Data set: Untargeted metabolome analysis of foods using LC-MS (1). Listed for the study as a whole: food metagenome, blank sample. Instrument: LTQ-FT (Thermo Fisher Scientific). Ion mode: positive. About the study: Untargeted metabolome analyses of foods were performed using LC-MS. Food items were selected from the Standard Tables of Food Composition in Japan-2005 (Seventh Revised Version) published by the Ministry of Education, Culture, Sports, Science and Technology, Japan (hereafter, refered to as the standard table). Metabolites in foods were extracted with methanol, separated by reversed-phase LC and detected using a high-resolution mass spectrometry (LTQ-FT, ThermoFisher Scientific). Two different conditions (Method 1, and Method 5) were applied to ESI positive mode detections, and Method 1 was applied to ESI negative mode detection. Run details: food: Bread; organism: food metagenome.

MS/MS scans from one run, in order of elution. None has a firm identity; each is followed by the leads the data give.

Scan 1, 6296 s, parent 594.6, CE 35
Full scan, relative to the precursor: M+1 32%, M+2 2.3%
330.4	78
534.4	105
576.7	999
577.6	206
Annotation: Likely inorganic or metal-containing ion. This scan alone may not settle the call. Confidence 0.78.

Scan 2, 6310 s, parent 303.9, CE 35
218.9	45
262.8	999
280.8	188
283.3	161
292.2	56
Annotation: Likely inorganic or metal-containing ion. Confidence 0.65. The spectrum may be mixed.

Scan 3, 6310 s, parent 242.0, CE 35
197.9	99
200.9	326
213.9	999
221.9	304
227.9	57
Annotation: Likely inorganic or metal-containing ion. Confidence 0.65.

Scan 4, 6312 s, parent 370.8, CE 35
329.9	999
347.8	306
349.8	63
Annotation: Likely inorganic or metal-containing ion. Confidence 0.65.

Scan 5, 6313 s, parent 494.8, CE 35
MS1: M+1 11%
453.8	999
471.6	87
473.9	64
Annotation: Likely inorganic or metal-containing ion. Confidence 0.65.

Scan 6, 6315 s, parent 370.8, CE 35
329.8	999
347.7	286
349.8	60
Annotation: Likely inorganic or metal-containing ion. Confidence 0.65.

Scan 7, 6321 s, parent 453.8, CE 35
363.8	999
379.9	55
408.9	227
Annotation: Likely inorganic or metal-containing ion. This scan alone may not settle the call. Confidence 0.62.

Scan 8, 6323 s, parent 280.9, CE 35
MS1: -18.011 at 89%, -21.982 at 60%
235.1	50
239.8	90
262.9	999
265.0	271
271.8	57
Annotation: Likely inorganic or metal-containing ion. This scan alone may not settle the call. Confidence 0.78.

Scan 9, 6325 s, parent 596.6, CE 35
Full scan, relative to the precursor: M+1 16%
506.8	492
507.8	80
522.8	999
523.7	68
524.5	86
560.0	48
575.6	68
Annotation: Likely inorganic or metal-containing ion. Confidence 0.65.

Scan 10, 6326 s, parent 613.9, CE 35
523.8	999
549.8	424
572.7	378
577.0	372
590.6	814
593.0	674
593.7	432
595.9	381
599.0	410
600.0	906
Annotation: Likely inorganic or metal-containing ion. Confidence 0.65.

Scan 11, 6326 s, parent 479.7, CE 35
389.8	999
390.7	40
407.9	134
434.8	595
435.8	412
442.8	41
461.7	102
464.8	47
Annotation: Likely inorganic or metal-containing ion. Confidence 0.65. The spectrum may be mixed.

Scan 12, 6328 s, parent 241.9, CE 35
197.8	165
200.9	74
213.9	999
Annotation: Likely inorganic or metal-containing ion. Confidence 0.65.

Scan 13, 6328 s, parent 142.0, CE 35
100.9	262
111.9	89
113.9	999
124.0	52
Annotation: Likely inorganic or metal-containing ion. Confidence 0.65.

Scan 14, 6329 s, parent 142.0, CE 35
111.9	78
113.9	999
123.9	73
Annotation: Likely inorganic or metal-containing ion. Confidence 0.65. The spectrum may be mixed.

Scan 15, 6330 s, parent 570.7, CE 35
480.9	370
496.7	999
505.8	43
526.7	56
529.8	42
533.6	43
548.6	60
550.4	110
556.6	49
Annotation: Likely inorganic or metal-containing ion. Confidence 0.65.

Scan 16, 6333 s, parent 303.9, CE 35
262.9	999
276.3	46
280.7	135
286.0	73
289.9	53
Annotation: Likely inorganic or metal-containing ion. Confidence 0.65.

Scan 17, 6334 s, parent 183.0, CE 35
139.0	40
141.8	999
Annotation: Likely inorganic or metal-containing ion. Confidence 0.65.

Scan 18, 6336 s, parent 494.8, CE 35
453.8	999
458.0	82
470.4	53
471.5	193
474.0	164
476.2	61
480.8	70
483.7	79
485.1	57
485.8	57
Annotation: Likely inorganic or metal-containing ion. Confidence 0.65.

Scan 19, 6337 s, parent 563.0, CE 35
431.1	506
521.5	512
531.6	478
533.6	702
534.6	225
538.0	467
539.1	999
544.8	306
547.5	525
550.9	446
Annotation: Likely inorganic or metal-containing ion. Confidence 0.65.

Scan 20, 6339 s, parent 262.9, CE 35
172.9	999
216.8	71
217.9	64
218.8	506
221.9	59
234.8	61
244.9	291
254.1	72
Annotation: Likely inorganic or metal-containing ion. Confidence 0.65.

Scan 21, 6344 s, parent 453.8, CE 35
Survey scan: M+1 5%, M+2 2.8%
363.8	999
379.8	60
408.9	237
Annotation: Likely inorganic or metal-containing ion. This scan alone may not settle the call. Confidence 0.78.

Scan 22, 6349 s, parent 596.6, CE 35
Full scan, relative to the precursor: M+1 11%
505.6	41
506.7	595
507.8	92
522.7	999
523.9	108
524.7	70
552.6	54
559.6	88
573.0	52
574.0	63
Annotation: Likely inorganic or metal-containing ion. Confidence 0.65.

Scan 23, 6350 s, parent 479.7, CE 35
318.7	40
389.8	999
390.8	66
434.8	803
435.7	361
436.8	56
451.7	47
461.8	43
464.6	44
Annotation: Likely inorganic or metal-containing ion. Confidence 0.65. The spectrum may be mixed.

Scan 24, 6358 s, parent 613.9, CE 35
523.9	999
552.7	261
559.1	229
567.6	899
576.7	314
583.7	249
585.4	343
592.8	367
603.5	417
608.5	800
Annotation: Likely inorganic or metal-containing ion. Confidence 0.65. The spectrum may be mixed.

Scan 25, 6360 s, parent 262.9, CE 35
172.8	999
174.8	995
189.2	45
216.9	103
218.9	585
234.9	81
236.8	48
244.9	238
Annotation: Likely inorganic or metal-containing ion. Confidence 0.65. The spectrum may be mixed.

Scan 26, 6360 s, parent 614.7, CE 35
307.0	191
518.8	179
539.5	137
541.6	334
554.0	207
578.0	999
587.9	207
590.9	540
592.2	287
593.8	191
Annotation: Likely inorganic or metal-containing ion. Confidence 0.65.

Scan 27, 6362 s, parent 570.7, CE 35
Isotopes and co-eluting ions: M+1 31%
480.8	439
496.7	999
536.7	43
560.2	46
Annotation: Likely inorganic or metal-containing ion. Confidence 0.65.

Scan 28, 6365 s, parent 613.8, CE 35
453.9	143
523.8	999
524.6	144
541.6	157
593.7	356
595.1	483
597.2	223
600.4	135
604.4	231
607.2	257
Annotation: Likely inorganic or metal-containing ion. Confidence 0.65. The spectrum may be mixed.

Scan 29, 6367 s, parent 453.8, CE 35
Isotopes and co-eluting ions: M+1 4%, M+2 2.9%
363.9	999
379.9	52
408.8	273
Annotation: Likely inorganic or metal-containing ion. Confidence 0.65.

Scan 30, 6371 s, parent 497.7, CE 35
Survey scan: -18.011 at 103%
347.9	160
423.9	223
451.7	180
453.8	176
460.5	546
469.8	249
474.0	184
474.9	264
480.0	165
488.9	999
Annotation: Likely inorganic or metal-containing ion. Confidence 0.65.

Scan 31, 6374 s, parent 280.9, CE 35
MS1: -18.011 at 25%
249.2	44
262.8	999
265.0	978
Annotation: Likely inorganic or metal-containing ion. This scan alone may not settle the call. Confidence 0.78.

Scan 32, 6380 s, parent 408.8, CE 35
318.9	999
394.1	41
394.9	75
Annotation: Likely inorganic or metal-containing ion. Confidence 0.65.

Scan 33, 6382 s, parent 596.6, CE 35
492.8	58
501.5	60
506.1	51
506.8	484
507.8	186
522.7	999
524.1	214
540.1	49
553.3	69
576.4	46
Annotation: Likely inorganic or metal-containing ion. Confidence 0.65.

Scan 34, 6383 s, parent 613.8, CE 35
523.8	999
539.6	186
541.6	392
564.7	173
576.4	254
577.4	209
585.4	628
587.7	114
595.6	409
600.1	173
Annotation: Likely inorganic or metal-containing ion. Confidence 0.65. The spectrum may be mixed.
